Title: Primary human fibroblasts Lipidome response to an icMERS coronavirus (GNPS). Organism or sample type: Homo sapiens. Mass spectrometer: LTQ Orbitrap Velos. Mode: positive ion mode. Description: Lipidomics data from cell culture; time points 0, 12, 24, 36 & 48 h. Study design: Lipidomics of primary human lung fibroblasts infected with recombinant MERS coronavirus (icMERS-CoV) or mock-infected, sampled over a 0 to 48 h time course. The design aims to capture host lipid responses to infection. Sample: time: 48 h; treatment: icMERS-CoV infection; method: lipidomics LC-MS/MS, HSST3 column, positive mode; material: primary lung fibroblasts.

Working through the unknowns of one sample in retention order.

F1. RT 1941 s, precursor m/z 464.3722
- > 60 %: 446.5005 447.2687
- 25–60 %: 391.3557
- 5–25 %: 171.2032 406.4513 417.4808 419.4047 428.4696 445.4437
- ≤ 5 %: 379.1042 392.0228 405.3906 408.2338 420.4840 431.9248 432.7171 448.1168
Ion formula probably C28H50NO4+. This scan alone may not settle the call. Much of the strong signal is not assigned to this ion.

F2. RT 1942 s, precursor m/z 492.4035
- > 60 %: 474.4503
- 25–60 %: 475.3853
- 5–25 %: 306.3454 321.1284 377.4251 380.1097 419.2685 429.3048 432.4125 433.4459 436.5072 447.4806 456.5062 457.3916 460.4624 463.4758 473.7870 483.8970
Ion formula probably C30H54NO4+. This scan alone may not settle the call. Much of the strong signal is not assigned to this ion.

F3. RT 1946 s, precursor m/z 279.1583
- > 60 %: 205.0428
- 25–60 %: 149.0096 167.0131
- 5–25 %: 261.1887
Ion formula probably C16H23O4+. Much of the strong signal is not assigned to this ion.

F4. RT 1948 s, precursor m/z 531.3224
- > 60 %: 419.1975 [C23H32O5P+]
- 25–60 %: 292.2015 363.1645 475.2599 [C27H40O5P+ (loss of C4H8)]
- 5–25 %: 293.2054 307.1082 [C16H20O4P+] 512.4197 513.4236
- ≤ 5 %: 209.1282 213.0307 [C9H10O4P+] 307.0728 447.3567 456.3566 516.4003 531.3165 [C31H48O5P+ precursor]
Ion formula probably C31H48O5P+.

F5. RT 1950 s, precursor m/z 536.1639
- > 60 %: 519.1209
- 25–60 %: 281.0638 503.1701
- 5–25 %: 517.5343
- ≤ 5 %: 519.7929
Likely siloxane background ion. This scan alone may not settle the call.

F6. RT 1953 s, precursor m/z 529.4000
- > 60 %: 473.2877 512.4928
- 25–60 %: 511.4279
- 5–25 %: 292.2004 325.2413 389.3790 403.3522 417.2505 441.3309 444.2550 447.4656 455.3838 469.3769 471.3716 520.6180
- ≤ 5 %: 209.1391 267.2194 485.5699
Ion formula probably C32H53N2O4+. This scan alone may not settle the call. Much of the strong signal is not assigned to this ion.

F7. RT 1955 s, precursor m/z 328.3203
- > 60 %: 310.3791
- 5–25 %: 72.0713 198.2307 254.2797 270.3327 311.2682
Ion formula probably C20H42NO2+. Much of the strong signal is not assigned to this ion.

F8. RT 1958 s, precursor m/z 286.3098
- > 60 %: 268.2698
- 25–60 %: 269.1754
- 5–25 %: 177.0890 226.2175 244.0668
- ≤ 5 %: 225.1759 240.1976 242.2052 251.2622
Ion formula probably C18H40NO+. This scan alone may not settle the call. Much of the strong signal is not assigned to this ion.

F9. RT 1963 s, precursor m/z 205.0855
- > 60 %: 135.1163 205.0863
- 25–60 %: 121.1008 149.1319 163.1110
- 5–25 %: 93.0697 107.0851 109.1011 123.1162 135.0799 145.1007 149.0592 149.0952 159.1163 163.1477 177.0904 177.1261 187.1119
Ion formula C12H13O3+; adduct and structure open. This scan alone may not settle the call.

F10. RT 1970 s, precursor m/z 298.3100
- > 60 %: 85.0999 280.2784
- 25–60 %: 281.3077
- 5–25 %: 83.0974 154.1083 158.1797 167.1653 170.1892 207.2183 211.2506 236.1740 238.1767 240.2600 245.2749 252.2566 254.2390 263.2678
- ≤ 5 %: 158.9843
Ion formula probably C19H40NO+.

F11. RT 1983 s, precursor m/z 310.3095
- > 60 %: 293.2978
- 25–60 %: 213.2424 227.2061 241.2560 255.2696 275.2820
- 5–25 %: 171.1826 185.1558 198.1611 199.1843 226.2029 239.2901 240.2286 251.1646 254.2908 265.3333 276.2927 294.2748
Ion formula probably C20H40NO+. This scan alone may not settle the call. Much of the strong signal is not assigned to this ion.

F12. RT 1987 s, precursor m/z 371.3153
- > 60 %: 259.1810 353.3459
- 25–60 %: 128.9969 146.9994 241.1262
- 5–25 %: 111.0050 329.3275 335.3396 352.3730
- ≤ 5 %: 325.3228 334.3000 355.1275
Ion formula probably C22H43O4+. This scan alone may not settle the call. Much of the strong signal is not assigned to this ion.

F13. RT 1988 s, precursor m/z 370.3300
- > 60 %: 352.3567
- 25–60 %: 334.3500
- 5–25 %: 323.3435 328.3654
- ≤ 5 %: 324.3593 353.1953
Ion formula C22H44NO3+; adduct and structure open. This scan alone may not settle the call. Much of the strong signal is not assigned to this ion.

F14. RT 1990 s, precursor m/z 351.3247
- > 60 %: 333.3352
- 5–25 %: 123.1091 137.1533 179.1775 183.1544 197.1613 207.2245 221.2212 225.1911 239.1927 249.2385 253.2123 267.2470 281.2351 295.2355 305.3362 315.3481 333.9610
Ion formula C23H43O2+; adduct and structure open. This scan alone may not settle the call. Much of the strong signal is not assigned to this ion.

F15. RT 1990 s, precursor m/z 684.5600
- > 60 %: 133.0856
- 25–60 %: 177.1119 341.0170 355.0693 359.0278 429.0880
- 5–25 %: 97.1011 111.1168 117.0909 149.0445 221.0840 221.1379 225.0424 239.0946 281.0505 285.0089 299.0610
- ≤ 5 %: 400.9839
Likely siloxane background ion.

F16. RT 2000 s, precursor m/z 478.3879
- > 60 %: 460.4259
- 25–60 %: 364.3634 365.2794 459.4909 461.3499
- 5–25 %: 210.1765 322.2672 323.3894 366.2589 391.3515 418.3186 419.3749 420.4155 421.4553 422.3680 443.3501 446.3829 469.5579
Ion formula probably C29H52NO4+. This scan alone may not settle the call.

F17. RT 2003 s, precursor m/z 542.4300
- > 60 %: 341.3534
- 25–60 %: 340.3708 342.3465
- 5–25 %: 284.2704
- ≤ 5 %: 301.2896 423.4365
Ion formula probably C31H58NO6+. What was isolated is the M+2 isotope of that ion.

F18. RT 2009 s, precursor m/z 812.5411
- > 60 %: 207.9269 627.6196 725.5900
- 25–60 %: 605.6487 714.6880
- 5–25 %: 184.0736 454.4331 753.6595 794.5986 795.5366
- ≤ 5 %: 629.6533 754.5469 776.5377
Ion formula probably C44H79NO10P+. Much of the strong signal is not assigned to this ion.

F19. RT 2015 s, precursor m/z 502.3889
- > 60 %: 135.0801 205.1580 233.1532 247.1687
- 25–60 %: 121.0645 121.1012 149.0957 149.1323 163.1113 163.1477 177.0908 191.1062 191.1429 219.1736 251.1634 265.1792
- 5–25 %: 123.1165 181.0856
Candidate ion formulas, none certain: C31H52NO4+, score 0.69; C28H56NO4S+, score 0.21. If C31H52NO4+: fragment formulas: 265.1792 C16H25O3+, 251.1634 C15H23O3+, 247.1687 C16H23O2+, 233.1532 C15H21O2+, 219.1736 C15H23O+, 205.1580 C14H21O+, 191.1429 C13H19O+, 191.1062 C12H15O2+, 181.0856 C10H13O3+, 177.0908 C11H13O2+, 163.1477 C12H19+, 163.1113 C11H15O+, 149.1323 C11H17+, 149.0957 C10H13O+, 135.0801 C9H11O+, 123.1165 C9H15+, 121.1012 C9H13+, 121.0645 C8H9O+. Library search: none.

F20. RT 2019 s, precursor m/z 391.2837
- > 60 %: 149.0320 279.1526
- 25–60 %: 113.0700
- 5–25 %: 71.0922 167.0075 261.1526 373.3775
Ion formula probably C24H39O4+. This scan alone may not settle the call. Much of the strong signal is not assigned to this ion.

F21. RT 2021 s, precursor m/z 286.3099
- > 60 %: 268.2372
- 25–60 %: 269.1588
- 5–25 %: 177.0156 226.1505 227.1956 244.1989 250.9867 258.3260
Ion formula probably C18H40NO+. Much of the strong signal is not assigned to this ion.

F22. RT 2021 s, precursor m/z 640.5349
- > 60 %: 133.0856
- 5–25 %: 97.1011 [C7H13+] 111.1166 [C8H15+] 117.0909 [C6H13O2+] 177.1118 227.2000 [C14H27O2+] 255.2310 [C16H31O2+] 256.2348
- ≤ 5 %: 131.0700 228.2034
[M+NH4]+ of C34H70O9; a weak lead is CCCCCCCCCCCCCCCCCCOCCOCCOCCOCCOCCOCCOCCOCCO or something close to it. Likely class: Organooxygen compounds.
Structure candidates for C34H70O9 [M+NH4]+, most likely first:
CCCCCCCCCCCCCCCCCCOCCOCCOCCOCCOCCOCCOCCOCCO 0.57
other 0.43

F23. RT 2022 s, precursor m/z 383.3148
- > 60 %: 383.3132 [C23H43O4+ precursor]
- 25–60 %: 95.0854 [C7H11+] 109.1010 [C8H13+]
- 5–25 %: 97.1010 [C7H13+] 111.1167 [C8H15+] 116.0704 123.1165 [C9H15+] 137.1322 [C10H17+] 151.1478 [C11H19+] 249.2567 [C18H33+] 267.2675 [C18H35O+] 322.3463 323.3546 354.3727 355.3754
- ≤ 5 %: 270.3149 323.3259 324.3334
Ion formula probably C23H43O4+.

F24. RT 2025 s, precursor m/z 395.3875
- > 60 %: 109.1010 [C8H13+] 111.1167 [C8H15+] 123.1166 [C9H15+] 319.3097
- 25–60 %: 95.0854 [C7H11+] 97.1011 [C7H13+] 125.1322 [C9H17+] 137.1322 [C10H17+] 149.1320 [C11H17+] 151.1478 [C11H19+] 165.1634 [C12H21+] 191.1793 [C14H23+] 395.3919 [C26H51O2+ precursor]
- 5–25 %: 127.1116 [C8H15O+] 135.1165 [C10H15+] 163.1476 [C12H19+] 177.1635 [C13H21+] 377.3771 [C26H49O+ (loss of H2O)]
Likely formula C26H50O2 ([M+H]+, ion C26H51O2+).

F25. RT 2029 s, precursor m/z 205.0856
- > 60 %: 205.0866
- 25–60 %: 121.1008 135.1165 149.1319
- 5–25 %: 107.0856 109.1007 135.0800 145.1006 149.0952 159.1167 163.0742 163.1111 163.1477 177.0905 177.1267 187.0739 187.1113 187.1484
Ion formula C12H13O3+; adduct and structure open. This scan alone may not settle the call.
